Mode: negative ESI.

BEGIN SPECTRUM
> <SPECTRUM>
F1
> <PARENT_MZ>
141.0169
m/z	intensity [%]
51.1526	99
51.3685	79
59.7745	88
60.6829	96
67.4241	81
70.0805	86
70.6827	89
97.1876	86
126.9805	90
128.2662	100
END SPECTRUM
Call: The ion is C4H6NaO4-. This ion alone may not settle the call. Much of the strong signal is not assigned to this ion. Observed at 15.0 min. CE 35.

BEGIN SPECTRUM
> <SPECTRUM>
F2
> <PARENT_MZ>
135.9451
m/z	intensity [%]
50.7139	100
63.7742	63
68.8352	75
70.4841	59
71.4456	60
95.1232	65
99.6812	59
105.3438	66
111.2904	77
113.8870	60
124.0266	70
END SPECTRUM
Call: Likely inorganic or metal-containing ion. This scan alone may not settle the call. Confidence 0.76. Observed at 15.0 min. CE 35.

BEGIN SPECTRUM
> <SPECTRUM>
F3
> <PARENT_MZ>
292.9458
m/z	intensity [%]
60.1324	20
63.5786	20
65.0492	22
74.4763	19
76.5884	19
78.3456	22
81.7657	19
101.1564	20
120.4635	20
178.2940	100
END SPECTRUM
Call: Likely inorganic or metal-containing ion. This scan alone may not settle the call. Confidence 0.78. Observed at 15.0 min. CE 35.

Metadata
Organism or sample type: Homo sapiens
Mass spectrometer: Thermo Orbitrap Fusion Lumos Tribrid
Sample metadata: material: pre-infusion CD19 CAR-T cells; method: HILIC negative mode; clinical group: leukemia; outcome: Short term responders; sample source: CAR-T cells
Study: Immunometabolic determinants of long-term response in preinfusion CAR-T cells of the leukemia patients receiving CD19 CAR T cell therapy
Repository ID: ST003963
